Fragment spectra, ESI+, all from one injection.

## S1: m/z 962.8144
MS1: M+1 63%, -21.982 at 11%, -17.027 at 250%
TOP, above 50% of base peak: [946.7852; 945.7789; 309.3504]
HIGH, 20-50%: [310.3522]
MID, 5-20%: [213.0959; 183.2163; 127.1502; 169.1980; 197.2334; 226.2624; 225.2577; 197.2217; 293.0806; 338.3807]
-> Best ion formula, uncertain: C62H108NO6+. It comes off at 8.1 min. Collision energy 20.

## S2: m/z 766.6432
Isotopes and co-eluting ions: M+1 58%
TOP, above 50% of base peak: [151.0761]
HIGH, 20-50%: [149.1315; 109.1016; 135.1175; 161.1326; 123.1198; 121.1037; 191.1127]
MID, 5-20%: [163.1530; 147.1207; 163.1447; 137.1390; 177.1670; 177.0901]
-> C53H84NO2+; most likely C53H80O2 as [M+NH4]+. No structure assigned. Confidence 0.82. It comes off at 7.9 min. Collision energy 20.
Peak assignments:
- 109.1016: C8H13+
- 135.1175: C10H15+
- 149.1315: C11H17+
- 151.0761: C9H11O2+
- 161.1326: C12H17+
- 177.0901: C11H13O2+
Candidates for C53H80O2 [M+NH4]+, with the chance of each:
- Plastoquinone, CC(C)=CCCC(C)=CCCC(C)=CCCC(C)=CCCC(C)=CCCC(C)=CCCC(C)=CCCC(C)=CCCC(C)=CCC1=CC(=O)C(C)=C(C)C1=O (0.46)
- CC(C)=CCCC(C)=CCCC(C)=CCCC(C)=CCCC(C)=CCCC=C(C)CCC(C)=CCCC(C)=CCCC(C)=CCC1=CC(=O)C(C)=C(C)C1=O (0.04)
- not listed (0.50)

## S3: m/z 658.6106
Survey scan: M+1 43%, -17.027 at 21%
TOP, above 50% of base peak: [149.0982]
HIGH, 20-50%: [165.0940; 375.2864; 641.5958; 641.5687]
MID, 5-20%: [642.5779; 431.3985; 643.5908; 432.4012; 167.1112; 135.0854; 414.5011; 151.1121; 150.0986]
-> Composition C43H80NO3+; not identified further. A better scan would help confirm this. Some main peaks are unassigned, so the spectrum may be mixed. It comes off at 8.1 min. Collision energy 20.

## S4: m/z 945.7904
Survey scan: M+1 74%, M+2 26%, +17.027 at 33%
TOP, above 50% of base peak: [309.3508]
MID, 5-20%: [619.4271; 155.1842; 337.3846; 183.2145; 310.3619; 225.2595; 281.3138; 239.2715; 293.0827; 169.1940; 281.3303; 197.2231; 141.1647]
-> Best ion formula, uncertain: C62H105O6+. It comes off at 8.1 min. Collision energy 20.
Peak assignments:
- 141.1647: C10H21+
- 169.1940: C12H25+
- 225.2595: C16H33+
- 239.2715: C17H35+
- 293.0827: C18H13O4+
- 309.3508: C22H45+
- 337.3846: C24H49+

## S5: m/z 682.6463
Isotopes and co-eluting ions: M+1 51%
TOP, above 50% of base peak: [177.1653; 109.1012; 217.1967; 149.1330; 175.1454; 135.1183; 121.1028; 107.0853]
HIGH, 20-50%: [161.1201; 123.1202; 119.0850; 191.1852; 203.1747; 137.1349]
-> Best ion formula, uncertain: C46H84NO2+. Confidence 0.65. It comes off at 8.1 min. Collision energy 20.
Peak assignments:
- 107.0853: C8H11+
- 109.1012: C8H13+
- 119.0850: C9H11+
- 121.1028: C9H13+
- 135.1183: C10H15+
- 149.1330: C11H17+
- 177.1653: C13H21+
- 217.1967: C16H25+

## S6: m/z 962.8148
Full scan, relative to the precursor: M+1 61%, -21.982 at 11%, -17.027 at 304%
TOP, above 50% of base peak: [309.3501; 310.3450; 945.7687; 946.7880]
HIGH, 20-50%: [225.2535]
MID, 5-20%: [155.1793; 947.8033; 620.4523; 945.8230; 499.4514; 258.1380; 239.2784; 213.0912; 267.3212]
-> Best ion formula, uncertain: C62H108NO6+. Confidence 0.75. It comes off at 8.1 min. Collision energy 20.
Peak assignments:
- 155.1793: C11H23+
- 213.0912: C14H13O2+
- 309.3501: C22H45+
- 310.3450: C21H44N+
- 499.4514: C34H59O2+
- 946.7880: C61H104NO6+ (loss of CH4)

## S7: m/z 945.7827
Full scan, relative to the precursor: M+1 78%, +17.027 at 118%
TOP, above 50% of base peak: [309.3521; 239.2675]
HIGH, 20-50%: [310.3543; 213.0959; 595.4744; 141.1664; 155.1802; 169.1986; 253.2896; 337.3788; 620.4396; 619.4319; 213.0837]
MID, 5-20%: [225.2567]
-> Low-mass fragments fit 155.1802 C11H23+. It comes off at 7.9 min. Collision energy 20.

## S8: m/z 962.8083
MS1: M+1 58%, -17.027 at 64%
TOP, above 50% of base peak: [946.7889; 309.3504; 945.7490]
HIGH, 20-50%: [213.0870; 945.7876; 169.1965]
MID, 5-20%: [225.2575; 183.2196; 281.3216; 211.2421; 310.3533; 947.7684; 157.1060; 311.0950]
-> Best ion formula, uncertain: C62H108NO6+. Confidence 0.58. It comes off at 7.9 min. Collision energy 20.
Peak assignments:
- 169.1965: C12H25+
- 211.2421: C15H31+
- 225.2575: C16H33+
- 281.3216: C20H41+
- 309.3504: C22H45+
- 945.7876: C62H105O6+ (loss of NH3)
- 946.7889: C61H104NO6+ (loss of CH4)

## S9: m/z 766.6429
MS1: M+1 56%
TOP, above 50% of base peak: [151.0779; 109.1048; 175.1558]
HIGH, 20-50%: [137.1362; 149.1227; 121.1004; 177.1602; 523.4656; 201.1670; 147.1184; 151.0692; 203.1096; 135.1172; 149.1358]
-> Best ion formula, uncertain: C53H84NO2+. A better scan would help confirm this. Some main peaks are unassigned, so the spectrum may be mixed. It comes off at 8.0 min. Collision energy 20.

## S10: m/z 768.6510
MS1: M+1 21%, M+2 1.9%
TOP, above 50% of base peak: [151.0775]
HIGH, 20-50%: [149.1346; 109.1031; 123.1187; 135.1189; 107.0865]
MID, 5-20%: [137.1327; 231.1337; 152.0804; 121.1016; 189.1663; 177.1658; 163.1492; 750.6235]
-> Best ion formula, uncertain: C53H84NO2+. What was isolated is the M+2 isotope of that ion. It comes off at 7.9 min. Collision energy 20.

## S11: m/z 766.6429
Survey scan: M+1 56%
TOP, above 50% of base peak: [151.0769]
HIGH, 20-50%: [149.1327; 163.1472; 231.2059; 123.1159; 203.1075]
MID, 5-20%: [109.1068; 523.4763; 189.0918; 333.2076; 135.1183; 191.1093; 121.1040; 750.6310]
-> C53H84NO2+; most likely C53H80O2 as [M+NH4]+. No structure assigned. A better scan would help confirm this. Confidence 0.79. It comes off at 7.9 min. Collision energy 20.
Peak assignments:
- 123.1159: C9H15+
- 135.1183: C10H15+
- 149.1327: C11H17+
- 151.0769: C9H11O2+
- 163.1472: C12H19+
- 189.0918: C12H13O2+
- 203.1075: C13H15O2+
Candidates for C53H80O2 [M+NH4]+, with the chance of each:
- Plastoquinone, CC(C)=CCCC(C)=CCCC(C)=CCCC(C)=CCCC(C)=CCCC(C)=CCCC(C)=CCCC(C)=CCCC(C)=CCC1=CC(=O)C(C)=C(C)C1=O (0.33)
- CC(C)=CCCC(C)=CCCC(C)=CCCC(C)=CCCC(C)=CCCC=C(C)CCC(C)=CCCC(C)=CCCC(C)=CCC1=CC(=O)C(C)=C(C)C1=O (0.03)
- not listed (0.64)

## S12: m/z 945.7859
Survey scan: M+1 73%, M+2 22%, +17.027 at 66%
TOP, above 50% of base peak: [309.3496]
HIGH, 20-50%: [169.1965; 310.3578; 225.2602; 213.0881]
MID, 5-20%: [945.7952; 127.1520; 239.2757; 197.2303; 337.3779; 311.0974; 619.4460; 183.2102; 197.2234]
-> Best ion formula, uncertain: C62H105O6+. It comes off at 8.1 min. Collision energy 20.
Peak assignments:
- 169.1965: C12H25+
- 183.2102: C13H27+
- 225.2602: C16H33+
- 239.2757: C17H35+
- 309.3496: C22H45+
- 945.7952: precursor

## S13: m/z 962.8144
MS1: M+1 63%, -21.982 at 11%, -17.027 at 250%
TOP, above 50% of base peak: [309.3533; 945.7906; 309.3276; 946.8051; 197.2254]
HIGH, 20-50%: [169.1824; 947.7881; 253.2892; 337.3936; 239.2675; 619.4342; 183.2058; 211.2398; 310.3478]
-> Best ion formula, uncertain: C62H108NO6+. Confidence 0.59. It comes off at 8.1 min. Collision energy 20.
Peak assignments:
- 197.2254: C14H29+
- 211.2398: C15H31+
- 253.2892: C18H37+
- 309.3533: C22H45+
- 310.3478: C21H44N+
- 945.7906: C62H105O6+ (loss of NH3)

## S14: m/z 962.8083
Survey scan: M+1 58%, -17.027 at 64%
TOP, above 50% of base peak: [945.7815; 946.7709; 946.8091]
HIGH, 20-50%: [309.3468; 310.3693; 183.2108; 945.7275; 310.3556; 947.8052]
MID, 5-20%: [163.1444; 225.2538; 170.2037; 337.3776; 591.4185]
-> Neutral losses: NH3 to 945.7815. It comes off at 7.9 min. Collision energy 20.

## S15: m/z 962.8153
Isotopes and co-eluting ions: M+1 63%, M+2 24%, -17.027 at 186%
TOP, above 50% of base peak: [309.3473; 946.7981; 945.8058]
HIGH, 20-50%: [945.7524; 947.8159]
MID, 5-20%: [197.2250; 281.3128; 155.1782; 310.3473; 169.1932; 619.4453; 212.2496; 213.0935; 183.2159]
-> Best ion formula, uncertain: C62H108NO6+. A better scan would help confirm this. Confidence 0.73. It comes off at 8.1 min. Collision energy 20.
Peak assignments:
- 155.1782: C11H23+
- 169.1932: C12H25+
- 197.2250: C14H29+
- 310.3473: C21H44N+

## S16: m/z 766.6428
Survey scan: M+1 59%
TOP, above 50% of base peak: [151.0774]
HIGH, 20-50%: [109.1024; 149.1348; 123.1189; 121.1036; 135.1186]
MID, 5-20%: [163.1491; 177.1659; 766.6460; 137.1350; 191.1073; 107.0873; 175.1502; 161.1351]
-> Best ion formula, uncertain: C53H84NO2+. A better scan would help confirm this. Some main peaks are unassigned, so the spectrum may be mixed. It comes off at 7.9 min. Collision energy 20.

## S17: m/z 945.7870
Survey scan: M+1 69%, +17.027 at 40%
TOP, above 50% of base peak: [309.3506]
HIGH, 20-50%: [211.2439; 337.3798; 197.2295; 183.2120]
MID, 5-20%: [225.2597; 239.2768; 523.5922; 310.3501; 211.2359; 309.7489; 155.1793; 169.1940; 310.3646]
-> Best ion formula, uncertain: C62H105O6+. It comes off at 8.1 min. Collision energy 20.
Peak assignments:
- 155.1793: C11H23+
- 169.1940: C12H25+
- 183.2120: C13H27+
- 211.2439: C15H31+
- 225.2597: C16H33+
- 309.3506: C22H45+
- 337.3798: C24H49+

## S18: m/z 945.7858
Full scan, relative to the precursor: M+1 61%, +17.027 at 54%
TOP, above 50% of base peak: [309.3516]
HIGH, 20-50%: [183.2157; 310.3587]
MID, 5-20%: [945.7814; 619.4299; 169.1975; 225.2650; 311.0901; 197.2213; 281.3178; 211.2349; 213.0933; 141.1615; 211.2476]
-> Best ion formula, uncertain: C62H105O6+. It comes off at 8.1 min. Collision energy 20.
Peak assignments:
- 213.0933: C14H13O2+
- 281.3178: C20H41+
- 309.3516: C22H45+
- 311.0901: C18H15O5+
- 619.4299: C40H59O5+
- 945.7814: precursor

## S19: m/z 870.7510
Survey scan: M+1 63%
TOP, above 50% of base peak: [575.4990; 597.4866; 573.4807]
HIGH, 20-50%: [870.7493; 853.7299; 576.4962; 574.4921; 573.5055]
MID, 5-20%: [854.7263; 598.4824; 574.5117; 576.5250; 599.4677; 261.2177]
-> Composition C55H100NO6+; not identified further. A better scan would help confirm this. Confidence 0.95. It comes off at 8.0 min. Collision energy 20.
Peak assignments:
- 573.5055: C34H69O6+
- 575.4990: C37H67O4+
- 576.4962: C36H66NO4+
- 597.4866: C39H65O4+
- 598.4824: C38H64NO4+
- 599.4677: C38H63O5+
- 853.7299: C55H97O6+ (loss of NH3)
- 854.7263: C54H96NO6+ (loss of CH4)
- 870.7493: precursor

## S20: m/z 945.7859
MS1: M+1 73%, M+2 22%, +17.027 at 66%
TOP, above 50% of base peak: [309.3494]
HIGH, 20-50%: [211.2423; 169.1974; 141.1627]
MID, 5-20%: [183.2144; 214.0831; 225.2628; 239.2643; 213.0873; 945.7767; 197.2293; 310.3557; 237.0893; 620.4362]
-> Best ion formula, uncertain: C62H105O6+. It comes off at 8.1 min. Collision energy 20.
Peak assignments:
- 141.1627: C10H21+
- 211.2423: C15H31+
- 237.0893: C16H13O2+
- 309.3494: C22H45+

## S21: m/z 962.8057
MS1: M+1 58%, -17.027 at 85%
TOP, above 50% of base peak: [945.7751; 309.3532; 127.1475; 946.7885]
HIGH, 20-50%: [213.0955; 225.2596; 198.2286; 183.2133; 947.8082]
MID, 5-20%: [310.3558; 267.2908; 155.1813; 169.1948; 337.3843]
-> Low-mass fragments fit 169.1948 C12H25+, 127.1475 C9H19+. It comes off at 7.9 min. Collision energy 20.

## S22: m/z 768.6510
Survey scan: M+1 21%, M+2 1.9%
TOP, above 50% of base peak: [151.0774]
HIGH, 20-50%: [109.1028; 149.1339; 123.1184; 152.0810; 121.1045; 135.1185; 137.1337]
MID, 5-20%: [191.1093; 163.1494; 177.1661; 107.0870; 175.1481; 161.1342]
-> Best ion formula, uncertain: C53H84NO2+. What was isolated is the M+2 isotope of that ion. It comes off at 7.9 min. Collision energy 20.

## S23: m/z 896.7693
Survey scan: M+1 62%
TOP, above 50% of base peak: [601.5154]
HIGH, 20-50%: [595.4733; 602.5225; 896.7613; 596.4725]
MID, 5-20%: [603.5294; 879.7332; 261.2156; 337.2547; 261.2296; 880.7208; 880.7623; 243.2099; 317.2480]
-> Composition C57H102NO6+; not identified further. A better scan would help confirm this. Confidence 0.96. It comes off at 8.1 min. Collision energy 20.
Peak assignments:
- 243.2099: C18H27+
- 317.2480: C21H33O2+
- 595.4733: C39H63O4+
- 596.4725: C38H62NO4+
- 601.5154: C39H69O4+
- 603.5294: C39H71O4+
- 896.7613: precursor

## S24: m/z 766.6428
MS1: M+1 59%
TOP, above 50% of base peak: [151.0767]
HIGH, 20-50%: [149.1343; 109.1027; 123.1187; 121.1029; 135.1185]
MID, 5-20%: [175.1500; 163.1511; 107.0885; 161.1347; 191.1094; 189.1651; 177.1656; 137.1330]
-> C53H84NO2+; most likely C53H80O2 as [M+NH4]+. No structure assigned. Confidence 0.85. It comes off at 7.9 min. Collision energy 20.
Peak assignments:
- 109.1027: C8H13+
- 121.1029: C9H13+
- 135.1185: C10H15+
- 137.1330: C10H17+
- 151.0767: C9H11O2+
- 175.1500: C13H19+
- 177.1656: C13H21+
- 189.1651: C14H21+
Candidates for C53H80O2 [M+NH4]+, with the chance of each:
- Plastoquinone, CC(C)=CCCC(C)=CCCC(C)=CCCC(C)=CCCC(C)=CCCC(C)=CCCC(C)=CCCC(C)=CCCC(C)=CCC1=CC(=O)C(C)=C(C)C1=O (0.46)
- CC(C)=CCCC(C)=CCCC(C)=CCCC(C)=CCCC(C)=CCCC=C(C)CCC(C)=CCCC(C)=CCCC(C)=CCC1=CC(=O)C(C)=C(C)C1=O (0.04)
- not listed (0.50)

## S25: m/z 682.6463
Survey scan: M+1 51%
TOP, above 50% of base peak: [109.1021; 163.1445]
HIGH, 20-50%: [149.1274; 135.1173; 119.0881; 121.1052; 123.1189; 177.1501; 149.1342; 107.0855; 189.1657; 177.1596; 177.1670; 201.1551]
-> Best ion formula, uncertain: C46H84NO2+. Some main peaks are unassigned, so the spectrum may be mixed. It comes off at 8.1 min. Collision energy 20.

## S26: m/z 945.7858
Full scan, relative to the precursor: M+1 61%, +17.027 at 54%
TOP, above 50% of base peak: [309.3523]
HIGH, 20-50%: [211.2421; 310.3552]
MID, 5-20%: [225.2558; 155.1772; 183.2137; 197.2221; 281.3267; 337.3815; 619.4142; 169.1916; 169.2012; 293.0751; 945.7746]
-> Best ion formula, uncertain: C62H105O6+. It comes off at 8.1 min. Collision energy 20.
Peak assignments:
- 211.2421: C15H31+
- 225.2558: C16H33+
- 309.3523: C22H45+
- 337.3815: C24H49+

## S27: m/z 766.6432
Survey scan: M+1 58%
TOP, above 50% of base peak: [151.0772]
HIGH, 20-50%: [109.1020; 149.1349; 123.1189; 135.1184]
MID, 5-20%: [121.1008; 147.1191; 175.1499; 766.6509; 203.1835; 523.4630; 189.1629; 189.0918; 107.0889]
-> Best ion formula, uncertain: C53H84NO2+. A better scan would help confirm this. Some main peaks are unassigned, so the spectrum may be mixed. It comes off at 7.9 min. Collision energy 20.

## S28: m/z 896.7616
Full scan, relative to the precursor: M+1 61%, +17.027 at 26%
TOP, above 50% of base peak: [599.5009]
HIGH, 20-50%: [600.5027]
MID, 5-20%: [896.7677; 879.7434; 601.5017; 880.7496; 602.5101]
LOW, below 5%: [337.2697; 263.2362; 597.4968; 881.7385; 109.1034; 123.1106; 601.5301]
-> Composition C57H102NO6+; not identified further. Likely class: Glycerolipids. A better scan would help confirm this. Confidence 0.97. It comes off at 7.9 min. Collision energy 20.
Peak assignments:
- 263.2362: C18H31O+
- 599.5009: C39H67O4+
- 879.7434: C57H99O6+ (loss of NH3)
- 896.7677: precursor

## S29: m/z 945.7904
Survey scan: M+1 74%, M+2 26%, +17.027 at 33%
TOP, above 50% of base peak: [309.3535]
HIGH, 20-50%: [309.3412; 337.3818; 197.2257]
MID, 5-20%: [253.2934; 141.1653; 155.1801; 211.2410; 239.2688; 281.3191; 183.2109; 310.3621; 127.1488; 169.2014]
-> Best ion formula, uncertain: C62H105O6+. It comes off at 8.1 min. Collision energy 20.
Peak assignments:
- 127.1488: C9H19+
- 141.1653: C10H21+
- 155.1801: C11H23+
- 183.2109: C13H27+
- 197.2257: C14H29+
- 211.2410: C15H31+
- 281.3191: C20H41+
- 309.3535: C22H45+
- 337.3818: C24H49+

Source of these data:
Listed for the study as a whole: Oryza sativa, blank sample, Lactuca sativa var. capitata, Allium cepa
MS platform: Waters Xevo G2 Q-Tof
This injection: tissue: calyx; organism: Fragaria x ananassa
Data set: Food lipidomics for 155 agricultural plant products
